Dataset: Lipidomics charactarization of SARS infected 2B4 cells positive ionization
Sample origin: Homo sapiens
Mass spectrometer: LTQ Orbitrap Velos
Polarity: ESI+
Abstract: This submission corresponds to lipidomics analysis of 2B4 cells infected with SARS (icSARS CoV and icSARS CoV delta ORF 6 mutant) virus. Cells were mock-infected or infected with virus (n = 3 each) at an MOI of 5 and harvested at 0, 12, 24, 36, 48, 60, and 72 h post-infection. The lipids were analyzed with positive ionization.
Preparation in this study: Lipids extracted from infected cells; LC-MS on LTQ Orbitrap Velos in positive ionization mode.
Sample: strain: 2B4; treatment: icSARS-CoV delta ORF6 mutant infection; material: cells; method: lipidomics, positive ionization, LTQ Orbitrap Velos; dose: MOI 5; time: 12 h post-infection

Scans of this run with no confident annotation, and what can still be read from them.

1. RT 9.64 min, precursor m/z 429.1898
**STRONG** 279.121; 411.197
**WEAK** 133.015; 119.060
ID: Tentative composition C24H29O7+. Confidence 0.76.
Fragment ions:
  279.121: C15H19O5+

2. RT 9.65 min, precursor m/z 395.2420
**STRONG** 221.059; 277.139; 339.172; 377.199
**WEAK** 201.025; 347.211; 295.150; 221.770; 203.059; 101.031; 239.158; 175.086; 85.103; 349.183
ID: Tentative composition C22H35O6+. Another ion of the same compound would help confirm this. Some main peaks are unassigned, so the spectrum may be mixed.

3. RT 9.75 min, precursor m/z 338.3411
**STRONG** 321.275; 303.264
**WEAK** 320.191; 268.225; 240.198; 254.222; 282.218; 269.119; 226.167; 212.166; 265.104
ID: The ion is C22H44NO+. This scan alone may not settle the call. Some main peaks are unassigned, so the spectrum may be mixed.

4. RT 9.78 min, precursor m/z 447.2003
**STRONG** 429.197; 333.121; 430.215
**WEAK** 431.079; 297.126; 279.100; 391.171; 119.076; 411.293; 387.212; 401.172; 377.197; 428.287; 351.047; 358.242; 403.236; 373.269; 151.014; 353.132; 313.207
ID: Tentative composition C24H31O8+. Some main peaks are unassigned, so the spectrum may be mixed.

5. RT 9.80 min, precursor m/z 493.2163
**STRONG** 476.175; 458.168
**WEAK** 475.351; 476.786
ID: Tentative composition C24H33N2O9+. This scan alone may not settle the call.

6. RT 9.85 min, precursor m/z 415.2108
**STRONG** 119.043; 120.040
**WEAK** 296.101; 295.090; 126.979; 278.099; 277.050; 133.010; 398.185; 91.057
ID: Tentative composition C24H31O6+. This scan alone may not settle the call. Some main peaks are unassigned, so the spectrum may be mixed.

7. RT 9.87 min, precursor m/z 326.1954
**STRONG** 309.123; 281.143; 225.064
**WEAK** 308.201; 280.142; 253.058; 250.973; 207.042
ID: The ion is C17H28NO5+. This scan alone may not settle the call. Some main peaks are unassigned, so the spectrum may be mixed.

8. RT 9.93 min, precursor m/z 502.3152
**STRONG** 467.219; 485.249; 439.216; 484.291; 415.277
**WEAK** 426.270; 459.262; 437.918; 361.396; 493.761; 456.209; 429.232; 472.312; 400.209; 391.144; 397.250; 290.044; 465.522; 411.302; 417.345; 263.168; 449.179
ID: The ion is C29H44NO6+. This scan alone may not settle the call. Some main peaks are unassigned, so the spectrum may be mixed.

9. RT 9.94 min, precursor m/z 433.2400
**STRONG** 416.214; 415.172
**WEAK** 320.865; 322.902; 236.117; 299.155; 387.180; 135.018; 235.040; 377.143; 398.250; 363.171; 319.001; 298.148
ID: Tentative composition C24H34NO6+. The selected precursor is its M+1 isotope peak.

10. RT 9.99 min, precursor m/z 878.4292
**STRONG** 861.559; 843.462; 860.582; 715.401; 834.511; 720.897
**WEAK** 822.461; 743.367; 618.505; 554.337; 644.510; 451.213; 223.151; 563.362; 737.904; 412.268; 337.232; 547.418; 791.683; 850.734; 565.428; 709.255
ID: Tentative composition C48H64NO14+. Another ion of the same compound would help confirm this. Some main peaks are unassigned, so the spectrum may be mixed.

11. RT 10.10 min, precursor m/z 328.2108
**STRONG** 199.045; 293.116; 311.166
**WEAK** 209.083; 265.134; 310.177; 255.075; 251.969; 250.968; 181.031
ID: Tentative composition C17H30NO5+. This scan alone may not settle the call. Some main peaks are unassigned, so the spectrum may be mixed.

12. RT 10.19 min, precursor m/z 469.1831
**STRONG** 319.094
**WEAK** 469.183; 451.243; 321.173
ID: C24H30NaO8+; most likely C24H30O8 as [M+Na]+. No structure assigned. This scan alone may not settle the call. Confidence 0.78.
Fragment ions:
  319.094: C18H16NaO4+
  469.183: precursor

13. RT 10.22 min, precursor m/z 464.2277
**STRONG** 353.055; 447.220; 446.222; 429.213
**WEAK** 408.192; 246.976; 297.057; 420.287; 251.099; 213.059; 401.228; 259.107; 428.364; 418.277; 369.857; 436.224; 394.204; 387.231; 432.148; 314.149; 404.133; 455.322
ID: Tentative composition C24H34NO8+. Another ion of the same compound would help confirm this. Some main peaks are unassigned, so the spectrum may be mixed.

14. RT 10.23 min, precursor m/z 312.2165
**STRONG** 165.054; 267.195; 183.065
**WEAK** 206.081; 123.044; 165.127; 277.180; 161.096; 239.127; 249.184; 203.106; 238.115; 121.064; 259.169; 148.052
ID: C17H30NO4+; most likely C17H26O4 as [M+NH4]+. No structure assigned. Confidence 0.86.
Fragment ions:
  121.064: C8H9O+
  123.044: C7H7O2+
  161.096: C11H13O+
  165.054: C9H9O3+
  165.127: C11H17O+
  183.065: C9H11O4+
  239.127: C13H19O4+ (loss of C4H11N)
  249.184: C16H25O2+ (loss of CH5NO2)
  267.195: C16H27O3+ (loss of CH3NO)
  277.180: C17H25O3+ (loss of H2O + NH3)

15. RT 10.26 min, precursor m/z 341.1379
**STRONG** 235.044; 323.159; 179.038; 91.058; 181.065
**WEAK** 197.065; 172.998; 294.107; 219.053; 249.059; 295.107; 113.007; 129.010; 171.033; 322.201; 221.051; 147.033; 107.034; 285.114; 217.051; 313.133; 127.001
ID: Tentative composition C20H21O5+. This scan alone may not settle the call. Some main peaks are unassigned, so the spectrum may be mixed.
